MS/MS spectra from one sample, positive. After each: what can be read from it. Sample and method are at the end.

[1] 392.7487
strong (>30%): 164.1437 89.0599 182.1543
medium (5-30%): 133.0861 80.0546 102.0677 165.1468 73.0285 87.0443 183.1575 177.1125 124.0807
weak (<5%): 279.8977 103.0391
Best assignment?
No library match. Formula: undetermined. Low-mass fragments fit 164.1437 C11H18N+, 133.0861 C6H13O3+, 89.0599 C4H9O2+, 87.0443 C4H7O2+, 73.0285 C3H5O2+. Commonly read as 133.0861 (polyethylene glycol unit), 89.0599 (polyethylene glycol unit), though other structures fit. RT = 824 s

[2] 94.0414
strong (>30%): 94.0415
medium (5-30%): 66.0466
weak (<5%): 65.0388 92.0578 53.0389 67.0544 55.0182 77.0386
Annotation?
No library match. Formula: undetermined. Losses from the precursor: CO to 66.0466. Low-mass fragments fit 65.0388 C5H5+, 55.0182 C3H3O+, 53.0389 C4H5+. RT = 818 s

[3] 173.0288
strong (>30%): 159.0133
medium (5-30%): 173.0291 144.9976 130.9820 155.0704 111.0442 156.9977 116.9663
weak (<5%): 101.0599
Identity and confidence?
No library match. Formula: undetermined. Low-mass fragments fit 111.0442 C6H7O2+. RT = 798 s

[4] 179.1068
strong (>30%): 179.1070 [C11H15O2+ precursor]
medium (5-30%): 133.1014 [C10H13+ (CH2O2 lost)] 161.0963 [C11H13O+ (H2O lost)] 161.0600 137.0963 [C9H13O+ (C2H2O lost)] 119.0858 [C9H11+ (C2H4O2 lost)] 151.1120 [C10H15O+ (CO lost)] 85.0286 [C4H5O2+ (C7H10 lost)] 107.0857 [C8H11+ (C3H4O2 lost)] 105.0701 [C8H9+ (C3H6O2 lost)] 121.0650 [C8H9O+ (C3H6O lost)] 95.0857 [C7H11+ (C4H4O2 lost)]
weak (<5%): 133.0651 [C9H9O+ (C2H6O lost)] 137.0600 [C8H9O2+ (C3H6 lost)]
Annotation?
Likely formula C11H14O2 ([M+H]+, ion C11H15O2+). (p = 0.76). RT = 825 s.
Chance of each structure: Loliolide, CC1(C)CC(O)CC2(C)OC(=O)C=C12 as [M+H-H2O]+ 0.19; 4a,7-dimethyl-6,8a-dihydro-5H-chromen-2-one, CC1=CC2OC(=O)C=CC2(C)CC1 as [M+H]+ 0.04; other 0.77

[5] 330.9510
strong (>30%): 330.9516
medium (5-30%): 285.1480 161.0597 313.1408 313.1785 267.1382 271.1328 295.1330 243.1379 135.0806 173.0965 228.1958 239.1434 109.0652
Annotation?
Tentative composition C8H11Cl3NaO6+. This ion alone may not settle the call. RT = 815 s

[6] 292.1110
strong (>30%): 216.1134 [C12H14N3O+ (C2H4OS lost)] 264.1166 [C13H18N3OS+ (CO lost)] 188.1185 [C11H14N3+]
medium (5-30%): 147.0919 [C9H11N2+] 102.0374 [C4H8NS+] 91.0544 [C7H7+] 200.1648 141.0659 [C6H9N2O2+] 233.0744 [C12H13N2OS+ (C2H5NO lost)] 292.1137 [C14H18N3O2S+ precursor] 246.0813 274.0756
What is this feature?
Likely formula C14H17N3O2S ([M+H]+, ion C14H18N3O2S+). (p = 0.72). RT = 807 s

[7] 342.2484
strong (>30%): 126.0915 165.0638 342.2435
medium (5-30%): 83.0857 [C6H11+] 133.0860 [C6H13O3+] 59.0494 [C3H7O+] 89.0598 [C4H9O2+] 324.1244 58.0654 324.1601 103.0756 [C5H11O2+] 83.0492 [C5H7O+] 55.0545 [C4H7+] 147.1017 [C7H15O3+]
Best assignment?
Tentative composition C15H36NO7+. A better scan would help confirm this. (p = 0.87). RT = 811 s

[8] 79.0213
strong (>30%): 79.0212 [C2H7OS+ precursor] 63.9979
medium (5-30%): 61.0108 [C2H5S+ (H2O lost)] 62.0186
weak (<5%): 62.9901
Identity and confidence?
Dimethyl sulfoxide, C[S+](C)[O-]; C2H6OS, [M+H]+. No standard was run. (p = 0.90). RT = 813 s.
Chance of each structure for C2H6OS [M+H]+: Dimethyl sulfoxide, C[S+](C)[O-] 0.90; other 0.10

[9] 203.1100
strong (>30%): 185.0997 [C10H17OS+ (H2O lost)] 203.1086 [C10H19O2S+ precursor]
medium (5-30%): 123.1169 [C9H15+ (CH4O2S lost)] 175.1119 161.0962 135.1169 [C10H15+ (H4O2S lost)]
weak (<5%): 157.1014 175.0756
Best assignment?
Tentative composition C10H19O2S+. This ion alone may not settle the call. (p = 0.78). RT = 798 s

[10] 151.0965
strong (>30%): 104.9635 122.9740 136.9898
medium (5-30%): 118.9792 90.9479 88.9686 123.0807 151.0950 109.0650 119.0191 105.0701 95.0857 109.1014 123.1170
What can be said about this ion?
Likely formula C6H14O4 ([M+H]+, ion C6H15O4+). Some main peaks are unassigned, so the spectrum may be mixed. RT = 823 s

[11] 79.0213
strong (>30%): 79.0213 [C2H7OS+ precursor] 63.9979
medium (5-30%): 61.0108 [C2H5S+ (H2O lost)] 62.0187
weak (<5%): 62.9901
What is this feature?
Dimethyl sulfoxide, C[S+](C)[O-]; C2H6OS, [M+H]+. No standard was run. (p = 0.90). RT = 802 s.
Chance of each structure for C2H6OS [M+H]+: Dimethyl sulfoxide, C[S+](C)[O-] 0.90; other 0.10

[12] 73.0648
strong (>30%): 55.0545 [C4H7+ (H2O lost)] 73.0649 [C4H9O+ precursor]
weak (<5%): 53.0389 58.0416
Annotation?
Likely formula C4H8O ([M+H]+, ion C4H9O+). (p = 0.95). RT = 807 s.
Chance of each structure for C4H8O [M+H]+: Butanone, CCC(C)=O 0.47; 2-methylpropanal, CC(C)C=O 0.11; other 0.42

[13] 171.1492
strong (>30%): 171.1494 [C9H19N2O+ precursor] 89.0711 [C3H9N2O+ (C6H10 lost)] 157.0180
medium (5-30%): 72.0445 [C3H6NO+ (C6H13N lost)] 143.0857 83.0856 [C6H11+ (C3H8N2O lost)] 126.0915 [C7H12NO+ (C2H7N lost)] 156.0935
weak (<5%): 143.0023 128.9865 114.9711 155.0021 55.0545 153.0912
Annotation?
[M+H]+ of C9H18N2O; a weak lead is 3-Cyclohexyl-1,1-dimethylurea, CN(C)C(=O)NC1CCCCC1 or something close to it. (p = 0.56). RT = 810 s.
Chance of each structure for C9H18N2O [M+H]+: 3-Cyclohexyl-1,1-dimethylurea, CN(C)C(=O)NC1CCCCC1 0.28; other 0.72

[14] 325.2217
strong (>30%): 164.0708 182.0815 59.0494 [C3H7O+] 57.0338 [C3H5O+] 89.0599 [C4H9O2+]
medium (5-30%): 133.0861 [C6H13O3+] 75.0442 [C3H7O2+] 126.0915 115.0756 [C6H11O2+] 97.0651 [C6H9O+] 73.0286 [C3H5O2+] 83.0858 [C6H11+] 103.0756 [C5H11O2+] 113.0601 [C6H9O2+]
What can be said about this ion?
Likely formula C15H32O7 ([M+H]+, ion C15H33O7+). A better scan would help confirm this. (p = 0.77). RT = 806 s

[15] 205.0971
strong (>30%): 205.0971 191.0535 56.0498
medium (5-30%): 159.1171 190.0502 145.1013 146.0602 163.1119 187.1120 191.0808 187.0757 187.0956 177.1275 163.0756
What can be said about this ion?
The ion is C11H13N2O2+. RT = 798 s

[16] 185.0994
strong (>30%): 185.0996 [C10H17OS+ precursor]
medium (5-30%): 123.1170 [C9H15+ (CH2OS lost)] 135.1170 [C10H15+ (H2OS lost)]
weak (<5%): 157.1014 62.9901 [CH3OS+] 143.0857 81.0701 [C6H9+] 129.0700 93.0700 [C7H9+ (C3H8OS lost)] 139.1118 [C9H15O+ (CH2S lost)] 95.0857 [C7H11+ (C3H6OS lost)] 107.0858 [C8H11+ (C2H6OS lost)] 153.0549 167.1071
Which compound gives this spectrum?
Likely formula C10H16OS ([M+H]+, ion C10H17OS+). (p = 0.74). RT = 803 s.
Chance of each structure for C10H16OS [M+H]+: CC1(C)C2CCC13CSOC3C2 (in silico) 0.05; 6,6-dimethyl-2-(sulfinylmethyl)bicyclo[3.1.1]heptane, CC1(C)C2CCC(C=S=O)C1C2 0.04; 1,3,3-trimethyl-2-sulfinylbicyclo[2.2.1]heptane, CC12CCC(C1)C(C)(C)C2=S=O 0.03; other 0.88

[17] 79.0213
strong (>30%): 79.0213 [C2H7OS+ precursor] 63.9979
medium (5-30%): 61.0108 [C2H5S+ (H2O lost)]
weak (<5%): 62.0187 62.9901
Best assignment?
Dimethyl sulfoxide, C[S+](C)[O-]; C2H6OS, [M+H]+. No standard was run. (p = 0.90). RT = 824 s.
Chance of each structure for C2H6OS [M+H]+: Dimethyl sulfoxide, C[S+](C)[O-] 0.90; other 0.10

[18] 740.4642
strong (>30%): 89.0598 [C4H9O2+] 133.0861 [C6H13O3+]
medium (5-30%): 87.0442 [C4H7O2+] 177.1123 [C8H17O4+]
weak (<5%): 131.0705 [C6H11O3+]
Identity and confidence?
[M+NH4]+ of C32H66O17, probably HO-PEG16-OH, OCCOCCOCCOCCOCCOCCOCCOCCOCCOCCOCCOCCOCCOCCOCCOCCO. (p = 0.84). RT = 815 s.
Chance of each structure for C32H66O17 [M+NH4]+: HO-PEG16-OH, OCCOCCOCCOCCOCCOCCOCCOCCOCCOCCOCCOCCOCCOCCOCCOCCO 0.84; other 0.16

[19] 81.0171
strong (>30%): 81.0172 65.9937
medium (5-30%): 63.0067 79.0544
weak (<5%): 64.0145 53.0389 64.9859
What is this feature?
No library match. Formula: undetermined. Losses from the precursor: H2O to 63.0067. RT = 811 s

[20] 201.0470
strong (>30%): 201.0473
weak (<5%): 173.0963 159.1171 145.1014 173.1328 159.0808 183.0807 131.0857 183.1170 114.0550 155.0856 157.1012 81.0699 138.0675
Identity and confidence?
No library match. Formula: undetermined. RT = 822 s

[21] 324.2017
strong (>30%): 117.0548 [C5H9O3+] 59.0494 [C3H7O+]
medium (5-30%): 115.0756 [C6H11O2+] 264.1328 126.0917 306.2437 124.1123
weak (<5%): 88.0396 169.0762 261.1489 58.0655 89.0601 97.0651 148.0398
What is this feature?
Likely formula C14H26O7 ([M+NH4]+, ion C14H30NO7+). (p = 0.78). RT = 825 s

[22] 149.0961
strong (>30%): 149.0964 [C10H13O+ precursor]
medium (5-30%): 121.0286 121.0649 [C8H9O+ (C2H4 lost)] 131.0493 93.0701 [C7H9+ (C3H4O lost)] 121.1013 [C9H13+ (CO lost)] 107.0857 [C8H11+ (C2H2O lost)] 131.0857 [C10H11+ (H2O lost)] 105.0701 [C8H9+ (C2H4O lost)] 91.0544 [C7H7+ (C3H6O lost)] 79.0544 [C6H7+ (C4H6O lost)]
weak (<5%): 107.0493 [C7H7O+ (C3H6 lost)] 121.0396 69.0336 [C4H5O+ (C6H8 lost)]
Which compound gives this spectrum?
The ion is C10H13O+. (p = 1.00). RT = 816 s

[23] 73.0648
strong (>30%): 55.0545 [C4H7+ (H2O lost)] 73.0649 [C4H9O+ precursor]
weak (<5%): 58.0416
What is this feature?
Likely formula C4H8O ([M+H]+, ion C4H9O+). (p = 0.95). RT = 818 s.
Chance of each structure for C4H8O [M+H]+: Butanone, CCC(C)=O 0.47; 2-methylpropanal, CC(C)C=O 0.11; other 0.42

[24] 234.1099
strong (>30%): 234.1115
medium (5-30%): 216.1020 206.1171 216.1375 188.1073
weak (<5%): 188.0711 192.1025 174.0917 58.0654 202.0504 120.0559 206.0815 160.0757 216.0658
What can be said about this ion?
The ion is C11H17NNaO3+. This ion alone may not settle the call. RT = 803 s

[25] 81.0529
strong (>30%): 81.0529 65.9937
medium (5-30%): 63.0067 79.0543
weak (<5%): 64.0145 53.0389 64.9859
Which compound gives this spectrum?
Tentative composition C5H6N+. The selected precursor is its M+1 isotope peak. RT = 816 s

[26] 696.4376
strong (>30%): 89.0598 [C4H9O2+] 133.0861 [C6H13O3+]
medium (5-30%): 87.0442 [C4H7O2+] 177.1124 [C8H17O4+]
weak (<5%): 131.0704
Identity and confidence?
[M+NH4]+ of C30H62O16, probably HO-PEG15-OH, OCCOCCOCCOCCOCCOCCOCCOCCOCCOCCOCCOCCOCCOCCOCCO. (p = 0.89). RT = 804 s.
Chance of each structure for C30H62O16 [M+NH4]+: HO-PEG15-OH, OCCOCCOCCOCCOCCOCCOCCOCCOCCOCCOCCOCCOCCOCCOCCO 0.89; other 0.11

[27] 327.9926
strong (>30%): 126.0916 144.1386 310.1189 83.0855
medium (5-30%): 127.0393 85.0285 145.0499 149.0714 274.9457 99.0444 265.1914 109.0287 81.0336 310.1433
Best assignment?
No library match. Formula: undetermined. Low-mass fragments fit 127.0393 C6H7O3+, 126.0916 C7H12NO+, 109.0287 C6H5O2+, 99.0444 C5H7O2+, 85.0285 C4H5O2+, 83.0855 C6H11+, 81.0336 C5H5O+. RT = 814 s

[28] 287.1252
strong (>30%): 98.9843 [H4O4P+] 143.0106 [C2H8O5P+] 57.0701 [C4H9+]
medium (5-30%): 55.0545 [C4H7+] 287.1274 [C10H24O7P+ precursor] 187.0368 [C4H12O6P+] 101.0963 [C6H13O+] 241.1223 269.1530 83.0857 [C6H11+] 125.0000 [C2H6O4P+] 89.0597 [C4H9O2+] 269.1177 227.1068
What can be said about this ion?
Likely formula C10H23O7P ([M+H]+, ion C10H24O7P+). (p = 0.80). RT = 804 s.
Chance of each structure for C10H23O7P [M+H]+: CCCCOCCOP(=O)(OCCO)OCCO (in silico) 0.07; CCCCOCCOP(=O)(O)OCCOCCO (in silico) 0.04; other 0.89

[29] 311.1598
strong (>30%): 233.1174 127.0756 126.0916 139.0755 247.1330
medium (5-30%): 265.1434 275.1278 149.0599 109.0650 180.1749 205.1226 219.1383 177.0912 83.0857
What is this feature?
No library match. Candidate ion formulas, none certain: C15H23N2O5+ 0.90. The first would be C15H22N2O5 as [M+H]+. Assuming C15H23N2O5+: fragment formulas: 233.1174 C14H17O3+, 219.1383 C14H19O2+, 205.1226 C13H17O2+, 180.1749 C12H22N+, 177.0912 C11H13O2+, 149.0599 C9H9O2+, 139.0755 C8H11O2+, 127.0756 C7H11O2+, 126.0916 C7H12NO+, 109.0650 C7H9O+, 83.0857 C6H11+. RT = 799 s

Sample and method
Mass spectrometer: Q Exactive HF
Preparation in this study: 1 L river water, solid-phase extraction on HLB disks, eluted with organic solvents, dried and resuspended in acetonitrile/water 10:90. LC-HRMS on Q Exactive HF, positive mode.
Method: LC-HRMS Q Exactive HF, positive mode
Extract: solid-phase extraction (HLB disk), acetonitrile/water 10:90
Setting: river, Luxembourg monitoring
Material: river surface water
Data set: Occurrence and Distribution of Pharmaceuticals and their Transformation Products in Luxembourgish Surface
